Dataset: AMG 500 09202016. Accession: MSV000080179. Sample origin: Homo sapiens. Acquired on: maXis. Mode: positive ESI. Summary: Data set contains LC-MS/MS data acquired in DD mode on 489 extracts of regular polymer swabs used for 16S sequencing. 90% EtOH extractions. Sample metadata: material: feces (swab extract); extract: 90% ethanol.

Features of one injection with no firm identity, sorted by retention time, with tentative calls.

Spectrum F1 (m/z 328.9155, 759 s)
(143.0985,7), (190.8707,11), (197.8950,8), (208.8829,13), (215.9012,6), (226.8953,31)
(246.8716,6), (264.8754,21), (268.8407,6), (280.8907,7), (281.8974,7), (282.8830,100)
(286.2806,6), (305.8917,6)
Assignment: Reads as inorganic or metal-containing ion. (p = 0.65)

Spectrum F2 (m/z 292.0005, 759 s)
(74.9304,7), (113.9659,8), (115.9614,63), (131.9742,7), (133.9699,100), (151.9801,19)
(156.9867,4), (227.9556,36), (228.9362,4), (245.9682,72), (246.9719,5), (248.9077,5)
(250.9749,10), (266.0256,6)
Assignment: Reads as inorganic or metal-containing ion. (p = 0.80)

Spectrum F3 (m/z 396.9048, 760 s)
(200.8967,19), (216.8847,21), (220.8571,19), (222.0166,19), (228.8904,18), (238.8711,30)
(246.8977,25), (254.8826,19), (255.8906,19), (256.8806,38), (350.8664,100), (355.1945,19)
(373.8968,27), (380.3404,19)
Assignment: Reads as inorganic or metal-containing ion. (p = 0.65)

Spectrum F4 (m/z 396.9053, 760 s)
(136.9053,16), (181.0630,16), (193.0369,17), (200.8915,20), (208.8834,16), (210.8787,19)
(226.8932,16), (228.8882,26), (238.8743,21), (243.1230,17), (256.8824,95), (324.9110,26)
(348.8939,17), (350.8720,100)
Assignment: Reads as inorganic or metal-containing ion. (p = 0.65)

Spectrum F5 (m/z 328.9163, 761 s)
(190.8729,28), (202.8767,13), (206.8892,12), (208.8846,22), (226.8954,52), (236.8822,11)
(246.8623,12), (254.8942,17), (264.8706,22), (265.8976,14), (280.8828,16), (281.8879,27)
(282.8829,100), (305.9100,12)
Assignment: Reads as inorganic or metal-containing ion. (p = 0.65)

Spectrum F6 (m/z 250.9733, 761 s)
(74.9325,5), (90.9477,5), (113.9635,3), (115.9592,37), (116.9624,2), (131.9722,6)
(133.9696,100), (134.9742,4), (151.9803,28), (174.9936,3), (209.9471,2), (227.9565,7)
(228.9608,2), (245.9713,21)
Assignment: Reads as inorganic or metal-containing ion. (p = 0.80)

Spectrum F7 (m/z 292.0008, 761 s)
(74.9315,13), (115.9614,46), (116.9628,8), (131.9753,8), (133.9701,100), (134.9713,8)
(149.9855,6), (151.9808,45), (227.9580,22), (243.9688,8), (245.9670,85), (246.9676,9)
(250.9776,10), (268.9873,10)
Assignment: Reads as inorganic or metal-containing ion. (p = 0.80)

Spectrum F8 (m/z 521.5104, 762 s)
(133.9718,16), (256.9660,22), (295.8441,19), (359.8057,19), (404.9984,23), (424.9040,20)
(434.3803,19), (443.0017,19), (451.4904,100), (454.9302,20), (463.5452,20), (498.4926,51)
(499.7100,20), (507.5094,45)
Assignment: Reads as inorganic or metal-containing ion. (p = 0.65)

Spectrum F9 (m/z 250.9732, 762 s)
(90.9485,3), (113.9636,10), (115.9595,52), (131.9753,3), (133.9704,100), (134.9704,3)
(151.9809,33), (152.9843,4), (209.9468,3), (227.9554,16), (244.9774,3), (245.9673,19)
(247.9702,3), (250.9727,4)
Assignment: Reads as inorganic or metal-containing ion. (p = 0.80)

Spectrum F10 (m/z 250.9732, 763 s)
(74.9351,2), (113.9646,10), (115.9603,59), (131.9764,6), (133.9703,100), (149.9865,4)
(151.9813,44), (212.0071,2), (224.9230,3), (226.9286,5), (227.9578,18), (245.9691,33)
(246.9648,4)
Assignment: Reads as inorganic or metal-containing ion. (p = 0.80)

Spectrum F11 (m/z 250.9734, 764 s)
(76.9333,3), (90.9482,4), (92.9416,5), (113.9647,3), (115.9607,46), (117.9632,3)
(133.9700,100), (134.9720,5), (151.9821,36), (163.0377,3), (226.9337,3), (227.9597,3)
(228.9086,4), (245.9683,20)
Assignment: Reads as inorganic or metal-containing ion. (p = 0.80)

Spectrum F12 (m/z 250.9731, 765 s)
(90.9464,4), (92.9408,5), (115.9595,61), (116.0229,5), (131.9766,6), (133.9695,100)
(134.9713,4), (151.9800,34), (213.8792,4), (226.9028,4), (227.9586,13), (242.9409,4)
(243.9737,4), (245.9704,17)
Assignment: Reads as inorganic or metal-containing ion. (p = 0.80)

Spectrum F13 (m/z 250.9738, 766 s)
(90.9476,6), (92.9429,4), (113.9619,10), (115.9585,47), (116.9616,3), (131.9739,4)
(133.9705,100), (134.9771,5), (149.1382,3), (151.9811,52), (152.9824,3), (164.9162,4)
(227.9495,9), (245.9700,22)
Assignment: Reads as inorganic or metal-containing ion. (p = 0.80)

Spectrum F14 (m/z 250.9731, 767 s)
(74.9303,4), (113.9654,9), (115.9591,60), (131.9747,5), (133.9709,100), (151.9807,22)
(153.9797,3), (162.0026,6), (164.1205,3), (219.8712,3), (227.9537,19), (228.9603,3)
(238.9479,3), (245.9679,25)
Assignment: Reads as inorganic or metal-containing ion. (p = 0.80)

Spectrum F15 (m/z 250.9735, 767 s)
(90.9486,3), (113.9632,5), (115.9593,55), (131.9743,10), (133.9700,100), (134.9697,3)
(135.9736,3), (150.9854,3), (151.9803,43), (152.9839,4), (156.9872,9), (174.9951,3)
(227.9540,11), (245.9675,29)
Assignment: Reads as inorganic or metal-containing ion. (p = 0.80)

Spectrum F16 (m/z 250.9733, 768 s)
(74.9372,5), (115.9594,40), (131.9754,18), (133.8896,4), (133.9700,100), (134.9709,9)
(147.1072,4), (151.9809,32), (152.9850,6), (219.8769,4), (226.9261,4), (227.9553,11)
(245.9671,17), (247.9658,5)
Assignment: Reads as inorganic or metal-containing ion. (p = 0.80)

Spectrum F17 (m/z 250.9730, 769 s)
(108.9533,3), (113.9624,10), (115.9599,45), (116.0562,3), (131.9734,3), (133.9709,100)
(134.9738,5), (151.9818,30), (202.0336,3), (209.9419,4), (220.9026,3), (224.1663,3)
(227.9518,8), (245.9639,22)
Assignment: Reads as inorganic or metal-containing ion. (p = 0.80)

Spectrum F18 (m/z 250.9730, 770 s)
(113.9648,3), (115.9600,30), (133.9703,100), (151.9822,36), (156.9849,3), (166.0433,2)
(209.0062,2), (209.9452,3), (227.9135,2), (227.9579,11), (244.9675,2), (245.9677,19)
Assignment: Reads as inorganic or metal-containing ion. (p = 0.80)

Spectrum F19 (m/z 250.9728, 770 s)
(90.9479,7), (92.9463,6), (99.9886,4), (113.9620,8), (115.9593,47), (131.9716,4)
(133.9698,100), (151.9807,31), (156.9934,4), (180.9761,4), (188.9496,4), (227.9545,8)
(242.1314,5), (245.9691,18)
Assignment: Reads as inorganic or metal-containing ion. (p = 0.80)

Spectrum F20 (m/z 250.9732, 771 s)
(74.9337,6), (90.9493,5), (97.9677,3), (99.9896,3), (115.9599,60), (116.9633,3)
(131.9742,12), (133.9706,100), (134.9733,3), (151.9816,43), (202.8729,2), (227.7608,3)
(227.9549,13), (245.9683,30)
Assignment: Reads as inorganic or metal-containing ion. (p = 0.80)

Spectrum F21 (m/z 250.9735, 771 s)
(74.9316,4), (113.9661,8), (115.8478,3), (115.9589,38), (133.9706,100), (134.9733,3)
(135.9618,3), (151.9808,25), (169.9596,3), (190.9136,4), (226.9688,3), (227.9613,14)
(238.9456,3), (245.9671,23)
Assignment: Reads as inorganic or metal-containing ion. (p = 0.80)

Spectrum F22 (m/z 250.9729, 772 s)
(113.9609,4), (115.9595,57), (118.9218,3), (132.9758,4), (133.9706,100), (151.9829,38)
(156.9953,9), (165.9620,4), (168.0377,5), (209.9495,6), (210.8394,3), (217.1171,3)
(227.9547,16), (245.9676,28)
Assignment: Reads as inorganic or metal-containing ion. (p = 0.80)

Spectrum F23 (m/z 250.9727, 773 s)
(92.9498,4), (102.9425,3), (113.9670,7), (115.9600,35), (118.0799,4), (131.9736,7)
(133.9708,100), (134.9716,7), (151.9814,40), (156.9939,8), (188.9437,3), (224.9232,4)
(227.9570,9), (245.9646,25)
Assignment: Reads as inorganic or metal-containing ion. (p = 0.80)

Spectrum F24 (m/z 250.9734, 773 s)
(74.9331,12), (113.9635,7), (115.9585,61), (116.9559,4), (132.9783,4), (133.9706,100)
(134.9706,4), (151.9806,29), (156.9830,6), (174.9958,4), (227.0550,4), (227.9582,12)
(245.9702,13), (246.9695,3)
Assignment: Reads as inorganic or metal-containing ion. (p = 0.80)

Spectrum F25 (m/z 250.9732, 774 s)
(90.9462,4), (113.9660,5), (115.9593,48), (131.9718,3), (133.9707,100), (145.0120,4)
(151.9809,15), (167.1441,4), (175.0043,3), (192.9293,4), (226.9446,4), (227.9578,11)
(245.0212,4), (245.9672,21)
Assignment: Reads as inorganic or metal-containing ion. (p = 0.80)

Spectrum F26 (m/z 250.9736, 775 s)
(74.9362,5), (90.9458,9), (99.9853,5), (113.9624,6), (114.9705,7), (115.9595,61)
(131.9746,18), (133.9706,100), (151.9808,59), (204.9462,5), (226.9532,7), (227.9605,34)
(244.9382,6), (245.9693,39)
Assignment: Reads as inorganic or metal-containing ion. (p = 0.80)

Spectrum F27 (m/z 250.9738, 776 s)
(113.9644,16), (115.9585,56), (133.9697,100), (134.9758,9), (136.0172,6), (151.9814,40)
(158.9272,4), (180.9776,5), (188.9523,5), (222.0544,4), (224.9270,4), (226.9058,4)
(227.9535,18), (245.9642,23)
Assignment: Reads as inorganic or metal-containing ion. (p = 0.80)

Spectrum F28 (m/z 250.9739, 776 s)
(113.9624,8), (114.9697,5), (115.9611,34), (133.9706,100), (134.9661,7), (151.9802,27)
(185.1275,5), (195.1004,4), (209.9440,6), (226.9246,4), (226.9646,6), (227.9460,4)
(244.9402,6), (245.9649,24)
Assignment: Reads as inorganic or metal-containing ion. (p = 0.80)

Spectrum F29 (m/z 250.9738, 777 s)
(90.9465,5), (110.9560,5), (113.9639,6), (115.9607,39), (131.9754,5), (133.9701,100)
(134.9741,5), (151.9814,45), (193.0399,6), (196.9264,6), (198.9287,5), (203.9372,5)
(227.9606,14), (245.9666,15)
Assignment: Reads as inorganic or metal-containing ion. (p = 0.80)
